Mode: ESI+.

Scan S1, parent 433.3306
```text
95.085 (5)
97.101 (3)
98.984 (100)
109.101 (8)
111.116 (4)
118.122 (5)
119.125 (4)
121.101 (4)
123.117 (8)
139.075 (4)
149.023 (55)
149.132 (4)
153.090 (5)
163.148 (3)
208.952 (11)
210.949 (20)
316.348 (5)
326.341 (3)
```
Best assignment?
Tentative composition C27H45O4+. Some main peaks are unassigned, so the spectrum may be mixed. RT 45.1 min.

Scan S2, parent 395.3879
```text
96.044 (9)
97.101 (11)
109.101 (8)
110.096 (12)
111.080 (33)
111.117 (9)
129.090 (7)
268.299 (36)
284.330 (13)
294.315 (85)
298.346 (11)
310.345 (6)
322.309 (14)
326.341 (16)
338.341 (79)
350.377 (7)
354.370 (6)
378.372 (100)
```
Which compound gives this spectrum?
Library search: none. No formula scored well. By mass alone: 111.117 C8H15+, 110.096 C7H12N+, 109.101 C8H13+, 97.101 C7H13+. RT 45.3 min.

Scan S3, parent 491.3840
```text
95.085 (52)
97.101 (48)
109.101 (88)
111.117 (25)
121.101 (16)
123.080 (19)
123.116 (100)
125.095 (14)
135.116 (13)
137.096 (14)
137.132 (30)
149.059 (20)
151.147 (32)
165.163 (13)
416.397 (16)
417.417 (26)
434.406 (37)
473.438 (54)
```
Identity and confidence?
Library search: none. No formula scored well. By mass alone: 165.163 C12H21+, 151.147 C11H19+, 137.132 C10H17+, 135.116 C10H15+, 123.116 C9H15+, 121.101 C9H13+, 111.117 C8H15+, 109.101 C8H13+, 97.101 C7H13+, 95.085 C7H11+. RT 45.6 min.

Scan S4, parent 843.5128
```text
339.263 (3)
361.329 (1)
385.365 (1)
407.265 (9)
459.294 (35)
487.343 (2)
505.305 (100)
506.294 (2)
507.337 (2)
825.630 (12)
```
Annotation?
Tentative composition C46H77NaO10P+. RT 45.8 min.

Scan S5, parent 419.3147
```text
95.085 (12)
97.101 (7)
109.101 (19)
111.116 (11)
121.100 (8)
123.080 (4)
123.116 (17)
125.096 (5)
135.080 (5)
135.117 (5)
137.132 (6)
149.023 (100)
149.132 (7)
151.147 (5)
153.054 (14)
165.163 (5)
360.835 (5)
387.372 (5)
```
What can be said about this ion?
Likely formula C26H42O4 ([M+H]+, ion C26H43O4+). RT 45.8 min.
Peak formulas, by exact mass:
m/z 165.163 C12H21+
m/z 153.054 C8H9O3+
m/z 151.147 C11H19+
m/z 149.132 C11H17+
m/z 149.023 C8H5O3+
m/z 137.132 C10H17+
m/z 135.117 C10H15+
m/z 135.080 C9H11O+
m/z 125.096 C8H13O+
m/z 123.116 C9H15+
m/z 123.080 C8H11O+
m/z 121.100 C9H13+
m/z 111.116 C8H15+
m/z 109.101 C8H13+
m/z 97.101 C7H13+
m/z 95.085 C7H11+

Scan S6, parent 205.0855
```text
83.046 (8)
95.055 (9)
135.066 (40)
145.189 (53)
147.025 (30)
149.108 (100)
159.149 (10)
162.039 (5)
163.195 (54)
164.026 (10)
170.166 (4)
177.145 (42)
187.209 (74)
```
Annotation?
Tentative composition C12H13O3+. This scan alone may not settle the call. Some main peaks are unassigned, so the spectrum may be mixed. RT 46.1 min.

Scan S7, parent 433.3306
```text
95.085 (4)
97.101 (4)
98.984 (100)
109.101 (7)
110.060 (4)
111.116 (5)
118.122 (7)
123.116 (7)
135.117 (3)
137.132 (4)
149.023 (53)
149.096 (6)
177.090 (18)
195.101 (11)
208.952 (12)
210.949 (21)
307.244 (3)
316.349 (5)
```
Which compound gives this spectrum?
Tentative composition C27H45O4+. RT 46.2 min.

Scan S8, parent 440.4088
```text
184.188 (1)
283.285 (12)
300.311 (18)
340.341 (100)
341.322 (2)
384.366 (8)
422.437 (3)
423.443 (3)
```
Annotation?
The ion is C27H54NO3+. This scan alone may not settle the call. Some main peaks are unassigned, so the spectrum may be mixed. RT 46.3 min.

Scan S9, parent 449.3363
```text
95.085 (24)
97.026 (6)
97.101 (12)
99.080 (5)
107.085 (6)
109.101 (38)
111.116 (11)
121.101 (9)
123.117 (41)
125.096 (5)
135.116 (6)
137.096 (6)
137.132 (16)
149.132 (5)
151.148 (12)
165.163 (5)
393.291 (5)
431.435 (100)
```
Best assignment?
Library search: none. No formula scored well. By mass alone: 165.163 C12H21+, 151.148 C11H19+, 149.132 C11H17+, 137.132 C10H17+, 135.116 C10H15+, 123.117 C9H15+, 121.101 C9H13+, 111.116 C8H15+, 109.101 C8H13+, 107.085 C8H11+, 97.101 C7H13+, 95.085 C7H11+. RT 46.4 min.

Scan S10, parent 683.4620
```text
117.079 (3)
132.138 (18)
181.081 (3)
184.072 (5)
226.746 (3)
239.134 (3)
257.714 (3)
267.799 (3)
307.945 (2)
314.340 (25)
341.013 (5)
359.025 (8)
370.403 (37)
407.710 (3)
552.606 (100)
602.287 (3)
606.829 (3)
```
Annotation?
Tentative composition C40H63N2O7+. This ion alone may not settle the call. Some main peaks are unassigned, so the spectrum may be mixed. RT 46.6 min.

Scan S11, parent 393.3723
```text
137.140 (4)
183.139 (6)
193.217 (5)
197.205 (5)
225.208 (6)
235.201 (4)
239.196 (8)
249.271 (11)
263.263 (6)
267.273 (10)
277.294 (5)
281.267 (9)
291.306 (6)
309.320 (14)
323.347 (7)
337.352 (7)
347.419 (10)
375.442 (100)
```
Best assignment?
Tentative composition C26H49O2+. This scan alone may not settle the call. Some main peaks are unassigned, so the spectrum may be mixed. RT 46.7 min.

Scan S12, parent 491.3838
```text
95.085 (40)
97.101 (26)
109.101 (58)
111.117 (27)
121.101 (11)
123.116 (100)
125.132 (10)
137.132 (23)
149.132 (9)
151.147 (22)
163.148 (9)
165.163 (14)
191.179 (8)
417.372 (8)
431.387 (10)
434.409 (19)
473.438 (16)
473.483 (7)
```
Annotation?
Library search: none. Formula candidates: C29H51N2O4+ 0.42. By mass alone: 165.163 C12H21+, 163.148 C12H19+, 151.147 C11H19+, 149.132 C11H17+, 137.132 C10H17+, 125.132 C9H17+, 123.116 C9H15+, 121.101 C9H13+, 111.117 C8H15+, 109.101 C8H13+, 97.101 C7H13+, 95.085 C7H11+. RT 46.7 min.

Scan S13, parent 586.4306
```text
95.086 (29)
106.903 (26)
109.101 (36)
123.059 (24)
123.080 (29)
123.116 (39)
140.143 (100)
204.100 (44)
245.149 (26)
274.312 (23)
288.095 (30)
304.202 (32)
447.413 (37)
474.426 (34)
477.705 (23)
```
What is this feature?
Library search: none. No formula scored well. By mass alone: 140.143 C9H18N+, 109.101 C8H13+, 95.086 C7H11+. RT 46.7 min.

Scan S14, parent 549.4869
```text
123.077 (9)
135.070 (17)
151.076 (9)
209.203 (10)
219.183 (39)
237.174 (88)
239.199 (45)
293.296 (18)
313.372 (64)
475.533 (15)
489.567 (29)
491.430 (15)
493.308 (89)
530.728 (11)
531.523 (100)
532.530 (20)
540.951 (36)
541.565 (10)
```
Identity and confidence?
The ion is C35H65O4+. This scan alone may not settle the call. RT 46.9 min.

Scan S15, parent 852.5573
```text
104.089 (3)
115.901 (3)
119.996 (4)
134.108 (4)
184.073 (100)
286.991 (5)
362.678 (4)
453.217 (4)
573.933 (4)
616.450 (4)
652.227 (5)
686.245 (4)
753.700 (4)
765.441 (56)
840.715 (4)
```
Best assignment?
Tentative composition C43H83NO13P+. This ion alone may not settle the call. RT 46.9 min.
Peak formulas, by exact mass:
m/z 616.450 C30H67NO9P+
m/z 184.073 C5H15NO4P+

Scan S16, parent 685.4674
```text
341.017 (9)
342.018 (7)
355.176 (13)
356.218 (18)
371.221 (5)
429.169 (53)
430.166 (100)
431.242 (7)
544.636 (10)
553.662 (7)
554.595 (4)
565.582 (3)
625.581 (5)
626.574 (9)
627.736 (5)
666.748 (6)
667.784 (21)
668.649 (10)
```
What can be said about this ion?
Reads as siloxane background ion. This scan alone may not settle the call. RT 47.0 min.

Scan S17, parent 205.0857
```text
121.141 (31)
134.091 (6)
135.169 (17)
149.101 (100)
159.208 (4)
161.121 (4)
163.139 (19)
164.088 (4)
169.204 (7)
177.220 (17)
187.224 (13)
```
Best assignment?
The ion is C12H13O3+. This scan alone may not settle the call. Some main peaks are unassigned, so the spectrum may be mixed. RT 47.2 min.

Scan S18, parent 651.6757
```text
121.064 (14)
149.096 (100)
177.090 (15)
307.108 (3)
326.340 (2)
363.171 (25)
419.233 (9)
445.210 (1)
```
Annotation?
Tentative composition C42H87N2O2+. RT 47.2 min.
Peak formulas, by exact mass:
m/z 149.096 C10H13O+
m/z 121.064 C8H9O+

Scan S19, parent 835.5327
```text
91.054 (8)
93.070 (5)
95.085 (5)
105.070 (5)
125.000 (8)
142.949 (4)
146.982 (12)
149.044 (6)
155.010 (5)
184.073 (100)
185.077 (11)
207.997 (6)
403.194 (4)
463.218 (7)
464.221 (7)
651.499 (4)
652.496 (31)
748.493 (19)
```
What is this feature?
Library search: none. No formula scored well. By mass alone: 95.085 C7H11+, 93.070 C7H9+, 91.054 C7H7+. RT 47.3 min.

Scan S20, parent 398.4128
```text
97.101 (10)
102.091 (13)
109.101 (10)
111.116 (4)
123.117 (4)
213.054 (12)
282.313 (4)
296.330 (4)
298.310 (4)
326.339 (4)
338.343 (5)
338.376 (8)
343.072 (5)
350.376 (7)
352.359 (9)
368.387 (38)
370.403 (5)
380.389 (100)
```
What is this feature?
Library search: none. No formula scored well. By mass alone: 109.101 C8H13+, 97.101 C7H13+. RT 47.3 min.

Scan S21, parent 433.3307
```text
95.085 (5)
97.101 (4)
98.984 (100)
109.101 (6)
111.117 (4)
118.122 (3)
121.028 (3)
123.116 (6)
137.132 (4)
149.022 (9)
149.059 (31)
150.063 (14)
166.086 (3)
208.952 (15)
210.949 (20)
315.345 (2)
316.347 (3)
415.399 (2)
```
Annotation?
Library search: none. No formula scored well. By mass alone: 123.116 C9H15+, 109.101 C8H13+. RT 47.3 min.

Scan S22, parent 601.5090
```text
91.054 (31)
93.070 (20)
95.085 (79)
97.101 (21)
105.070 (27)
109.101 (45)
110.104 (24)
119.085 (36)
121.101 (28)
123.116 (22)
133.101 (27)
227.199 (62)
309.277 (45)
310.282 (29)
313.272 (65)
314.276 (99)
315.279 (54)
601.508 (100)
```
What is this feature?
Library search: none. No formula scored well. By mass alone: 133.101 C10H13+, 123.116 C9H15+, 121.101 C9H13+, 119.085 C9H11+, 109.101 C8H13+, 105.070 C8H9+, 97.101 C7H13+, 95.085 C7H11+, 93.070 C7H9+, 91.054 C7H7+. RT 47.7 min.

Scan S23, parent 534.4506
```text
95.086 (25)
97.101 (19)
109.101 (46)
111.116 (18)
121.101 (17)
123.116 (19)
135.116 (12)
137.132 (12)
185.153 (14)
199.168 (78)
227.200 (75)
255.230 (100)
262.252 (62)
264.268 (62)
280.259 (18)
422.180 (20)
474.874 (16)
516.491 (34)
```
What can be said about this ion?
Tentative composition C33H60NO4+. RT 47.8 min.
Peak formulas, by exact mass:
m/z 264.268 C18H34N+
m/z 262.252 C18H32N+
m/z 255.230 C16H31O2+
m/z 227.200 C14H27O2+
m/z 199.168 C12H23O2+
m/z 185.153 C11H21O2+
m/z 137.132 C10H17+
m/z 135.116 C10H15+
m/z 123.116 C9H15+
m/z 121.101 C9H13+
m/z 111.116 C8H15+
m/z 109.101 C8H13+
m/z 97.101 C7H13+
m/z 95.086 C7H11+

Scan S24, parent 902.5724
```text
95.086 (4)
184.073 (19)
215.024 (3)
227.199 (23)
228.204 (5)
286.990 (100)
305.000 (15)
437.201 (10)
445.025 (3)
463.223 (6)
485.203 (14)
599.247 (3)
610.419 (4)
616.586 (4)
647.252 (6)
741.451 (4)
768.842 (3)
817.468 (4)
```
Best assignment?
Likely the lipid PI 38:5 (C47H81O13P, [M+NH4]+). This ion alone may not settle the call. RT 48.0 min.
Peak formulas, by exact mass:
m/z 741.451 C36H70O13P+
m/z 227.199 C14H27O2+
m/z 184.073 C5H15NO4P+

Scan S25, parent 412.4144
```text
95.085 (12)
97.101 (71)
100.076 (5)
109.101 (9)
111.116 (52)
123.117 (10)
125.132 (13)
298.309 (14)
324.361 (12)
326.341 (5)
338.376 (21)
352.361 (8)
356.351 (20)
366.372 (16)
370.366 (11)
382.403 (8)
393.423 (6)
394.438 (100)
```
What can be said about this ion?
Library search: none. No formula scored well. Neutral losses: C3H6 to 370.366, C2H6O to 366.372, C4H8 to 356.351. By mass alone: 125.132 C9H17+, 123.117 C9H15+, 111.116 C8H15+, 109.101 C8H13+, 97.101 C7H13+, 95.085 C7H11+. RT 48.1 min.

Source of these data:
Source: Homo sapiens
Instrument: LTQ Orbitrap Velos
Study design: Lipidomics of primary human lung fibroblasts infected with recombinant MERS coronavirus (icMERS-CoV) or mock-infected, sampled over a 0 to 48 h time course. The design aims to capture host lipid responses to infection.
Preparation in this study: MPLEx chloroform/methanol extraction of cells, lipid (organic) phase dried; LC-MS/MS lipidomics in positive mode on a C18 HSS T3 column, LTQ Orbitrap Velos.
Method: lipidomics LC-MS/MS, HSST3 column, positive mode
Time: 36 h
Material: primary lung fibroblasts
Treatment: icMERS-CoV infection
Project: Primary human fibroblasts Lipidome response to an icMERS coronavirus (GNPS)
